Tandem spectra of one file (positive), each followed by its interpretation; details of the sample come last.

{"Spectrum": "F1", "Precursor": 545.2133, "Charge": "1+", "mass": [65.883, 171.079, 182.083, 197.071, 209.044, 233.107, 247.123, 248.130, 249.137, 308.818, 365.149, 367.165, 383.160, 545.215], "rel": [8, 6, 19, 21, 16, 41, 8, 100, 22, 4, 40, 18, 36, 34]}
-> Unknown. Retention 1.8 min.

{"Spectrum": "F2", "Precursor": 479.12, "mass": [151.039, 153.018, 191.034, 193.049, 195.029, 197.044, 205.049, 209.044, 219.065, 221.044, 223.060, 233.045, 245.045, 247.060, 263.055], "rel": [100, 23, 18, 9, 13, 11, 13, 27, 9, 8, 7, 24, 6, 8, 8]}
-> Unknown. Retention 1.8 min.

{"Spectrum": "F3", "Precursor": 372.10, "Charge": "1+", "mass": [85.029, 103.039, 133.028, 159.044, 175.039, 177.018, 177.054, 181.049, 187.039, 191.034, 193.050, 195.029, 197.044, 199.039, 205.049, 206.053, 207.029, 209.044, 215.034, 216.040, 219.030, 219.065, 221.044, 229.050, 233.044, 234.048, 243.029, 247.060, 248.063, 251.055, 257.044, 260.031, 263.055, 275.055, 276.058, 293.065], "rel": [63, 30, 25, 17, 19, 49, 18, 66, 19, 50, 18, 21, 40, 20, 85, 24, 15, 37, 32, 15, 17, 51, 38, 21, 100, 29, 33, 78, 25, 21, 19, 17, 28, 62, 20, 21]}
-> Tentatively COc1c(O)cc2c(c1O)C1OC(COC(C)=O)C(O)C(O)C1OC2=O or a related isomer (C16H18O10, [M+H]+). What was isolated is the M+1 isotope of that ion. Retention 1.8 min.

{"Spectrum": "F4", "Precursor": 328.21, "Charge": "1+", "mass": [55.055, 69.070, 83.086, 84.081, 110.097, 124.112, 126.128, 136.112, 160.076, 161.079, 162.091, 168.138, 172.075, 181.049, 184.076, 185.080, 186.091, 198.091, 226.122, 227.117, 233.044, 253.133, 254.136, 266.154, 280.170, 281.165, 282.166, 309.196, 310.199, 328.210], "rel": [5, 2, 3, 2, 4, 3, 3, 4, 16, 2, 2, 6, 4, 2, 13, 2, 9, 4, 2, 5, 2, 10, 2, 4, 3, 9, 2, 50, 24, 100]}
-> Likely formula C20H26N2O2 ([M+H]+, ion C20H27N2O2+). What was isolated is the M+1 isotope of that ion. Retention 1.8 min.

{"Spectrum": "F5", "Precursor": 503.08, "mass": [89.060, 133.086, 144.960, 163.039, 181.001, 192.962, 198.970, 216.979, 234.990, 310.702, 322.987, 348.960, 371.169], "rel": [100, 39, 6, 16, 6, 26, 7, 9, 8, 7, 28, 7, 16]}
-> By mass alone: 133.086 C6H13O3+, 89.060 C4H9O2+. Often a marker: 133.086 (polyethylene glycol unit), 89.060 (polyethylene glycol unit); isomers are possible. Retention 1.8 min.

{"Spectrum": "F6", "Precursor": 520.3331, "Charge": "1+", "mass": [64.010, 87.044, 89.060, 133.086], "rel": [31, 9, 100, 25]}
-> By mass alone: 89.060 C4H9O2+, 87.044 C4H7O2+. Often a marker: 89.060 (polyethylene glycol unit); isomers are possible. Retention 1.9 min.

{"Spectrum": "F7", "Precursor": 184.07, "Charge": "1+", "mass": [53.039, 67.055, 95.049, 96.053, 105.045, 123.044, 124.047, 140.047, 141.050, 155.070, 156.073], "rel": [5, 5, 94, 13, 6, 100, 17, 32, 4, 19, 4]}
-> By mass alone: 105.045 C6H5N2+. Retention 2.0 min.

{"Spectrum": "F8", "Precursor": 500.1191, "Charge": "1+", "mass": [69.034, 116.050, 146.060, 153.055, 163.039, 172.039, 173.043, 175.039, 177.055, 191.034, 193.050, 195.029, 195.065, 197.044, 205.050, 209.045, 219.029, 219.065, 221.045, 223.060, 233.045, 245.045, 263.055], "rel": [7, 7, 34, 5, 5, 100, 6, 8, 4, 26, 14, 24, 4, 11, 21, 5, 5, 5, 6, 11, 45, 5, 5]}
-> By mass alone: 153.055 C8H9O3+, 116.050 C8H6N+, 69.034 C4H5O+. Retention 2.0 min.

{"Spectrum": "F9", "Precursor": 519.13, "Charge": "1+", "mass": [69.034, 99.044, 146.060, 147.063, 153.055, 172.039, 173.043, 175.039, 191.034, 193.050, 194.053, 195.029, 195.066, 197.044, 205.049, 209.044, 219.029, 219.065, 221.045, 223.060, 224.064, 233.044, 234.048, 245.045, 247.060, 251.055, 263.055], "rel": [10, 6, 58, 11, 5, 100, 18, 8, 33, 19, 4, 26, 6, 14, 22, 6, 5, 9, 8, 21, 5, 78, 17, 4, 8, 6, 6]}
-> By mass alone: 153.055 C8H9O3+, 99.044 C5H7O2+, 69.034 C4H5O+. Retention 2.0 min.

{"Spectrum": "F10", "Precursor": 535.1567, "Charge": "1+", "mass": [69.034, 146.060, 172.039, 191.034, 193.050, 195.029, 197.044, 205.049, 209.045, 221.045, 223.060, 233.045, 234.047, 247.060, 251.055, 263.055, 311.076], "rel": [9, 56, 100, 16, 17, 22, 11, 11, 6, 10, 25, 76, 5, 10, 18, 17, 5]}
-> By mass alone: 69.034 C4H5O+. Retention 2.0 min.

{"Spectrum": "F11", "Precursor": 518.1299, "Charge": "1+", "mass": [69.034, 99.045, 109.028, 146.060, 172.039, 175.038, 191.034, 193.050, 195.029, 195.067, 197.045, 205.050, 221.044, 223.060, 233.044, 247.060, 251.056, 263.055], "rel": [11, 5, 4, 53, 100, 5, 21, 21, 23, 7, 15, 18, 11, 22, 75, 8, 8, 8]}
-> By mass alone: 99.045 C5H7O2+, 69.034 C4H5O+. Retention 2.0 min.

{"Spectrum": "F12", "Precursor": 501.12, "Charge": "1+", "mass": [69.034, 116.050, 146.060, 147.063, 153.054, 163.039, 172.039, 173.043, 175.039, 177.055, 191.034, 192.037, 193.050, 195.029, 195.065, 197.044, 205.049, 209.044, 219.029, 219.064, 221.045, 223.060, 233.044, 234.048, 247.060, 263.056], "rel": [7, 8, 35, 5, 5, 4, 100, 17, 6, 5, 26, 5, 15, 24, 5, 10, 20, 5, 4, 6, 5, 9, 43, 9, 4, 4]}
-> Tentative composition C24H22NO11+. What was isolated is the M+1 isotope of that ion. Retention 2.0 min.

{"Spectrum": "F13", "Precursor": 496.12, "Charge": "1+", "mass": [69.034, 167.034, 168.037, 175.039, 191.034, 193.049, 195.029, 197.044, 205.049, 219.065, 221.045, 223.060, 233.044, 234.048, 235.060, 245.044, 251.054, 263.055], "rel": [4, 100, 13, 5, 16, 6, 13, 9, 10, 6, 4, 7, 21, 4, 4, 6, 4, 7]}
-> No annotation. Retention 2.1 min.

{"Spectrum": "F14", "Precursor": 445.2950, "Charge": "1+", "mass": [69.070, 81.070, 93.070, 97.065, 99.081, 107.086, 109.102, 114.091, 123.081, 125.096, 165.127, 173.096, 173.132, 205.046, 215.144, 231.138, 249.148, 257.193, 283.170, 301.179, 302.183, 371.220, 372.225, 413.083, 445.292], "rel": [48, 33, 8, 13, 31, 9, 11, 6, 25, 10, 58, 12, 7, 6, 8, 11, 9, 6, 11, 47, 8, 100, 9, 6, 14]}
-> By mass alone: 165.127 C11H17O+, 125.096 C8H13O+, 123.081 C8H11O+, 114.091 C6H12NO+, 109.102 C8H13+, 107.086 C8H11+, 99.081 C6H11O+, 97.065 C6H9O+, 93.070 C7H9+, 81.070 C6H9+, 69.070 C5H9+. Retention 2.1 min.

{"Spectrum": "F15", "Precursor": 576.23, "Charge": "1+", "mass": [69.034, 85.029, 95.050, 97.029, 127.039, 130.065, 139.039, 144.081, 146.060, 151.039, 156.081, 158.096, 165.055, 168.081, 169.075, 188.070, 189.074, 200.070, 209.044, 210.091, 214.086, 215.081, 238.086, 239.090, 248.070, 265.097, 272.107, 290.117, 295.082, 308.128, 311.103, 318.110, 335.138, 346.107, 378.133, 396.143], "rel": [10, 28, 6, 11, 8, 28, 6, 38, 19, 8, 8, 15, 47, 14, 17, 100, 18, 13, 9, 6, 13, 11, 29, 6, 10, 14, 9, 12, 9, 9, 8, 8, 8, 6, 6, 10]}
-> By mass alone: 158.096 C11H12N+, 156.081 C11H10N+, 144.081 C10H10N+, 139.039 C7H7O3+, 130.065 C9H8N+, 127.039 C6H7O3+, 97.029 C5H5O2+, 95.050 C6H7O+, 85.029 C4H5O2+, 69.034 C4H5O+. Often a marker: 130.065 (indole methylene); isomers are possible. Retention 2.1 min.

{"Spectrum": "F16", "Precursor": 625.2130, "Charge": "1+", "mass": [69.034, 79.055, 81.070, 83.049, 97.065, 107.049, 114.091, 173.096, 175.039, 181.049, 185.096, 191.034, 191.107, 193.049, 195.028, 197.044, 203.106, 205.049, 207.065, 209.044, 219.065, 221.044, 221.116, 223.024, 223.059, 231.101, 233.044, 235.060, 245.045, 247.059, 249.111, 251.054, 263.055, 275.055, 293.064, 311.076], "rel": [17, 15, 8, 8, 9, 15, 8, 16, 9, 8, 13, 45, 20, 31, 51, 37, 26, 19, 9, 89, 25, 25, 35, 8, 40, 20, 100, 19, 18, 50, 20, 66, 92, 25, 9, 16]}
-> By mass alone: 114.091 C6H12NO+, 107.049 C7H7O+, 97.065 C6H9O+, 83.049 C5H7O+, 81.070 C6H9+, 79.055 C6H7+, 69.034 C4H5O+. Retention 2.2 min.

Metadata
Source: Euphorbiaceae
Instrument: Q-Exactive Plus
Study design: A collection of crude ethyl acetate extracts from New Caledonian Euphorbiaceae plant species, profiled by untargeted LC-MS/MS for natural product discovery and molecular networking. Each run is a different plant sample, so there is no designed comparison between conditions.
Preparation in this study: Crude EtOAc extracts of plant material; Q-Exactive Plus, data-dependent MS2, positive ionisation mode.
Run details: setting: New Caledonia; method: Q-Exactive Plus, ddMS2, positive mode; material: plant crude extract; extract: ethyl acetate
Title: New Caledonian Euphorbiaceae part1
